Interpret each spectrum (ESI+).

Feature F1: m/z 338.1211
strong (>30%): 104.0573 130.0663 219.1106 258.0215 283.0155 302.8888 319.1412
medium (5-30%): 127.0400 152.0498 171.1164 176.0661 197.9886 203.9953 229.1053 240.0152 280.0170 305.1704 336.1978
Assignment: By mass alone: 130.0663 C9H8N+, 127.0400 C6H7O3+. Possible markers: 130.0663 (indole methylene). It comes off at 1.2 min.

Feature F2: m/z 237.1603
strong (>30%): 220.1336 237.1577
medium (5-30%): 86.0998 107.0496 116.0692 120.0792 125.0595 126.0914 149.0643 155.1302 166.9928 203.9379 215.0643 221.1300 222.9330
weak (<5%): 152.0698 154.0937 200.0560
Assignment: Losses from the precursor: NH3 to 220.1336. It comes off at 0.7 min.

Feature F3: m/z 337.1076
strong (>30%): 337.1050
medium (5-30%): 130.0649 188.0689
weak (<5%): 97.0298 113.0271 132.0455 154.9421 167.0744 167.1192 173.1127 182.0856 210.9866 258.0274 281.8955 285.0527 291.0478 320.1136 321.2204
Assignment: By mass alone: 167.1192 C9H15N2O+, 97.0298 C5H5O2+. It comes off at 1.2 min.

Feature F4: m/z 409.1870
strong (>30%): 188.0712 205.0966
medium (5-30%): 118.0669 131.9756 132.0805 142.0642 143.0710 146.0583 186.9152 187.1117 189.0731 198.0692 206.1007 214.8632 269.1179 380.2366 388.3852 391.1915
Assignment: Assigned ions: 269.1179 C17H17O3+, 205.0966 C11H13N2O2+, 188.0712 C11H10NO2+, 187.1117 C13H15O+, 143.0710 C7H11O3+, 132.0805 C9H10N+. Tentative composition C22H25N4O4+. It comes off at 1.0 min.

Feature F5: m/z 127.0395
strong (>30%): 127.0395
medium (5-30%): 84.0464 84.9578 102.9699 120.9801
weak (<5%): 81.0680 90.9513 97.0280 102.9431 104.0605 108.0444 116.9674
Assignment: Tentative composition C6H7O3+. This scan alone may not settle the call. It comes off at 0.7 min.

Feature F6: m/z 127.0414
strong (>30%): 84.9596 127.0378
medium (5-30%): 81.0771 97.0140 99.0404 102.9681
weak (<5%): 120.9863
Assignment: Reads as inorganic or metal-containing ion. This scan alone may not settle the call. It comes off at 1.1 min.

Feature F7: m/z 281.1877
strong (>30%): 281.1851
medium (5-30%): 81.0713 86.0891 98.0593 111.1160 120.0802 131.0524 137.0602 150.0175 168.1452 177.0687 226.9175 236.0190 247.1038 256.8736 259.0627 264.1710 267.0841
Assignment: Tentative composition C15H25N2O3+. This scan alone may not settle the call. It comes off at 1.5 min.

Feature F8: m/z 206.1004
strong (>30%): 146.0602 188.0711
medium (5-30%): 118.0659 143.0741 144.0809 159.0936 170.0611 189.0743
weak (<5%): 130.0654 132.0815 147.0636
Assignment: By mass alone: 144.0809 C10H10N+, 118.0659 C8H8N+. It comes off at 0.9 min.

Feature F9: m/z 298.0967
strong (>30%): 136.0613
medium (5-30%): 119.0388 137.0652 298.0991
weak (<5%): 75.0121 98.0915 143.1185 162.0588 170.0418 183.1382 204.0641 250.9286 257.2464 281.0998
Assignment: Tentatively 5'-methylthioadenosine, CSCC1OC(n2cnc3c(N)ncnc32)C(O)C1O or a related isomer (C11H15N5O3S, [M+H]+). This scan alone may not settle the call. It comes off at 1.1 min.
Candidates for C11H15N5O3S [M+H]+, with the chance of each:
- 5'-methylthioadenosine, CSCC1OC(n2cnc3c(N)ncnc32)C(O)C1O: 0.24
- CSC1C(O)C(CO)OC1n1cnc2c(N)ncnc21: 0.08
- 2-(6-aminopurin-9-yl)-5-(2-sulfanylethyl)oxolane-3,4-diol, Nc1ncnc2c1ncn2C1OC(CCS)C(O)C1O: 0.03
- not listed: 0.65

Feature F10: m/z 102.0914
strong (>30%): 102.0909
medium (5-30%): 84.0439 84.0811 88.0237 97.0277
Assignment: The ion is C5H12NO+. It comes off at 0.8 min.

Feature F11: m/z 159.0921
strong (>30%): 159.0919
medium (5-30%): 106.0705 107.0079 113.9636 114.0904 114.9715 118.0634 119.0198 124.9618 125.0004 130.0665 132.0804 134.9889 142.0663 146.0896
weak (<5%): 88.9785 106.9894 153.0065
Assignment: Fragment formulas: 142.0663 C10H8N+, 132.0804 C9H10N+. Tentative composition C10H11N2+. It comes off at 1.0 min.

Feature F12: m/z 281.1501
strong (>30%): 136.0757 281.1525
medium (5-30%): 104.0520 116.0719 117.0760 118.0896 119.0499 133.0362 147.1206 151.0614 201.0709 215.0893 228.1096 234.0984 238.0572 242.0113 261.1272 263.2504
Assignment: Peaks explained: 136.0757 C8H10NO+, 119.0499 C8H7O+, 116.0719 C5H10NO2+. Likely formula C14H20N2O4 ([M+H]+, ion C14H21N2O4+). It comes off at 0.7 min.

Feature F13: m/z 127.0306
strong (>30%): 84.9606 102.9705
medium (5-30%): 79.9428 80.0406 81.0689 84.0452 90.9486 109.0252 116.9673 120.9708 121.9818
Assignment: Reads as inorganic or metal-containing ion. It comes off at 1.3 min.

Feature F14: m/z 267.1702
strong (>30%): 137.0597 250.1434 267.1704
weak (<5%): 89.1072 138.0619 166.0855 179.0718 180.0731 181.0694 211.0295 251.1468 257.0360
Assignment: Peaks explained: 250.1434 C14H20NO3+, 179.0718 C10H11O3+, 137.0597 C8H9O2+, 89.1072 C4H13N2+. [M+H]+ of C14H22N2O3; best candidate, uncertain: COc1cc(CCC(=O)NCCCCN)ccc1O. It comes off at 1.0 min.
Candidates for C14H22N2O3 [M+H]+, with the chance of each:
- COc1cc(CCC(=O)NCCCCN)ccc1O: 0.70
- not listed: 0.30

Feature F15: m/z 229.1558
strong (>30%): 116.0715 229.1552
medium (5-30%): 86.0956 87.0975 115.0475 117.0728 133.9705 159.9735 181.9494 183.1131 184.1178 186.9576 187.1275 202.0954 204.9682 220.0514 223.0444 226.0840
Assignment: Assigned ions: 183.1131 C9H15N2O2+, 116.0715 C5H10NO2+, 86.0956 C5H12N+. Likely formula C11H20N2O3 ([M+H]+, ion C11H21N2O3+). Likely class: Carboxylic acids and derivatives. It comes off at 1.1 min.
Candidates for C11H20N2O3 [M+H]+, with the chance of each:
- H-Ile-Pro-OH, CCC(C)C(N)C(=O)N1CCCC1C(=O)O: 0.14
- not listed: 0.86

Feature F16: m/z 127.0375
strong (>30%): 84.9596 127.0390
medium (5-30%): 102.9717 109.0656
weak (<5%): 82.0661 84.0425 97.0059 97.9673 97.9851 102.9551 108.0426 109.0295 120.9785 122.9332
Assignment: Reads as inorganic or metal-containing ion. It comes off at 1.3 min.

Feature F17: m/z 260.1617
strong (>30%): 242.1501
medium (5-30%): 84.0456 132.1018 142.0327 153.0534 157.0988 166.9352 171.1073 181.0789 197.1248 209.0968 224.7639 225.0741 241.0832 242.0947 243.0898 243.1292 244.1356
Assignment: The ion is C11H22N3O4+. This scan alone may not settle the call. It comes off at 0.7 min.

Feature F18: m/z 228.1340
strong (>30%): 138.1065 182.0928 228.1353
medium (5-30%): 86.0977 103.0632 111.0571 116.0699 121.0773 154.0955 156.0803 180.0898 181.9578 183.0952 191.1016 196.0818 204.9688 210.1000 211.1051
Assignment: Tentative composition C10H18N3O3+. This spectrum alone may not be enough to confirm it. It comes off at 0.9 min.

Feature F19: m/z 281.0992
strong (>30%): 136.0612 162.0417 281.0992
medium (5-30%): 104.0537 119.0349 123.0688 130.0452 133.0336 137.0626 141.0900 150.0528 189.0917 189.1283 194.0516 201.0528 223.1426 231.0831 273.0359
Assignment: Peaks explained: 231.0831 C6H11N6O4+, 201.0528 C8H5N6O+, 162.0417 C6H4N5O+. Likely formula C10H12N6O4 ([M+H]+, ion C10H13N6O4+). It comes off at 1.0 min.
Candidates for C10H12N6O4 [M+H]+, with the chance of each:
- 3-hydroxy-2-(7H-purin-6-ylcarbamoylamino)butanoic acid, CC(O)C(NC(=O)Nc1ncnc2nc[nH]c12)C(=O)O: 0.31
- 5-(6-aminopurin-9-yl)-3,4-dihydroxyoxolane-2-carboxamide, NC(=O)C1OC(n2cnc3c(N)ncnc32)C(O)C1O: 0.07
- CC(O)C(NC(=O)Nc1ncnc2[nH]ncc12)C(=O)O: 0.04
- not listed: 0.58

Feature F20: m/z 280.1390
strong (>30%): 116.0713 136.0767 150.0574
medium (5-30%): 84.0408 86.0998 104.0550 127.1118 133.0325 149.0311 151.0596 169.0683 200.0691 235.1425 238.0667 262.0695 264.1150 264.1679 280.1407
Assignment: By mass alone: 136.0767 C8H10NO+, 116.0713 C5H10NO2+. Possible markers: 136.0767 (tyrosine immonium). It comes off at 0.7 min.

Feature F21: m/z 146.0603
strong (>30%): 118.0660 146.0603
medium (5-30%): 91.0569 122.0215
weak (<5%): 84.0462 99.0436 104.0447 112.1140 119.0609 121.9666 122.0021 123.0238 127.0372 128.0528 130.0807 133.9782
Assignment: The ion is C9H8NO+. This scan alone may not settle the call. It comes off at 1.0 min.

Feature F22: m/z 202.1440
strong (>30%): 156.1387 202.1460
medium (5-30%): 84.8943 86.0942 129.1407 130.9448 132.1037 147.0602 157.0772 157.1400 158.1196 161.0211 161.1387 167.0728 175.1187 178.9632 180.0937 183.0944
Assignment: Likely formula C10H19NO3 ([M+H]+, ion C10H20NO3+). It comes off at 0.7 min.

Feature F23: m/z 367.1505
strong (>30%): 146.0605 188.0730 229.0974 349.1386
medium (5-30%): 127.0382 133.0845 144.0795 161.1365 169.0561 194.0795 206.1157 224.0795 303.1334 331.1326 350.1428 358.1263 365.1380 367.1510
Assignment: Tentative composition C17H23N2O7+. This scan alone may not settle the call. It comes off at 0.9 min.
Candidates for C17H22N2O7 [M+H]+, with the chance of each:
- N-(1-Deoxy-1-fructosyl)tryptophan, O=C(O)C(Cc1c[nH]c2ccccc12)NCC1(O)OC(CO)C(O)C1O: 0.22
- O=C(O)C(Cc1c[nH]c2ccccc12)NCC1(O)OCC(O)C(O)C1O: 0.05
- O=C(O)C(Cc1c[nH]c2ccccc12)NC1OC(CO)C(O)C(O)C1O: 0.03
- not listed: 0.70

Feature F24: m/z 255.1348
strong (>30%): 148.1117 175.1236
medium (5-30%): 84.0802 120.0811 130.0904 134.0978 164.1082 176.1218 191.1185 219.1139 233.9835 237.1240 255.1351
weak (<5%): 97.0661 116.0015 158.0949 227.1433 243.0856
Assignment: Assigned ions: 175.1236 C11H15N2+, 148.1117 C10H14N+. [M+H]+ of C12H18N2O4; best candidate, uncertain: pyrraline, NC(CCCCn1c(C=O)ccc1CO)C(=O)O. It comes off at 0.8 min.
Candidates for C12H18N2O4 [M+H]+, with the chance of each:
- pyrraline, NC(CCCCn1c(C=O)ccc1CO)C(=O)O: 0.62
- NCCCCC(C(=O)O)n1c(C=O)ccc1CO (in silico): 0.03
- not listed: 0.35

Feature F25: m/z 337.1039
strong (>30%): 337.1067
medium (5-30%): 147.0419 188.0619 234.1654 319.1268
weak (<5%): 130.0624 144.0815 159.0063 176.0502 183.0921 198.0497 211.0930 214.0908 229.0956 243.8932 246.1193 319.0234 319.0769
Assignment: Tentative composition C18H18NaO5+. This ion alone may not settle the call. It comes off at 1.1 min.

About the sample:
Source: Homo sapiens
Mass spectrometer: impact
Material: feces
Extract: ethanol-water (9:1)
Time: day 2
Clinical group: healthy
Method: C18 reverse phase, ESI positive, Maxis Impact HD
Title: Malawi Legume Study
